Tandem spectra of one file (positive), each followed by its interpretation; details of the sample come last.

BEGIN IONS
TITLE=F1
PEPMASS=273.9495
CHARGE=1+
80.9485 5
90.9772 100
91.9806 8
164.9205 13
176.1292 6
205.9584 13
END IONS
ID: Reads as inorganic or metal-containing ion. Estimated probability 0.80. Observed at 34 s.

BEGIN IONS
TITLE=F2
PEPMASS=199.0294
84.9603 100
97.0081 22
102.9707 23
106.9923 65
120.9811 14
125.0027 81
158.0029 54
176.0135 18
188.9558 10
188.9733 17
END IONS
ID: Reads as calcium adduct ion (CaC8H7N4+). Estimated probability 0.72. Observed at 33 s.

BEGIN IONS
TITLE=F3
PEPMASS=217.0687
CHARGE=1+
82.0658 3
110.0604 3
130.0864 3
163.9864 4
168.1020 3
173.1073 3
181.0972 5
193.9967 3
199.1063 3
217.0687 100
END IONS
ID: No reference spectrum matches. Formula: undetermined. By mass alone: 110.0604 C6H8NO+, 82.0658 C5H8N+. Observed at 37 s.

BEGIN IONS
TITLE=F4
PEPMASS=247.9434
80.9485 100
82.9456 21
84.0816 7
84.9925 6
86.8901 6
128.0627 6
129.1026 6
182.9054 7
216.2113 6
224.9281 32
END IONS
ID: Reads as inorganic or metal-containing ion. Estimated probability 0.65. Observed at 35 s.

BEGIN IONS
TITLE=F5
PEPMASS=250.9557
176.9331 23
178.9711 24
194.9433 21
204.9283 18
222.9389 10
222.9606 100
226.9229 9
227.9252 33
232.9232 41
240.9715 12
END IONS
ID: Reads as inorganic or metal-containing ion. Estimated probability 0.80. Observed at 32 s.

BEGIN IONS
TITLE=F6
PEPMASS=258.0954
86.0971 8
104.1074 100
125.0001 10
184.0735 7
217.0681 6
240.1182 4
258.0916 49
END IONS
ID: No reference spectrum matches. Candidate ion formulas, none certain: C15H16NOS+ 0.21. By mass alone: 104.1074 C5H14NO+, 86.0971 C5H12N+. Observed at 38 s.

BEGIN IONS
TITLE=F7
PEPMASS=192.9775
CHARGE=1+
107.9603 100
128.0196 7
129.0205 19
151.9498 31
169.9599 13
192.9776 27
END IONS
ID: Reads as calcium adduct ion (CaC3H4N3O3Na+). Estimated probability 0.76. Observed at 34 s.

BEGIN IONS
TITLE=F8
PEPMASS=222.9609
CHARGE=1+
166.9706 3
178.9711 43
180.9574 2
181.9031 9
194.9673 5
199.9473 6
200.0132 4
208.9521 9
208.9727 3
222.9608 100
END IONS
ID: Reads as inorganic or metal-containing ion. Estimated probability 0.80. Observed at 32 s.

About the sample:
Source given for the study: environmental samples
MS platform: Q Exactive
Preparation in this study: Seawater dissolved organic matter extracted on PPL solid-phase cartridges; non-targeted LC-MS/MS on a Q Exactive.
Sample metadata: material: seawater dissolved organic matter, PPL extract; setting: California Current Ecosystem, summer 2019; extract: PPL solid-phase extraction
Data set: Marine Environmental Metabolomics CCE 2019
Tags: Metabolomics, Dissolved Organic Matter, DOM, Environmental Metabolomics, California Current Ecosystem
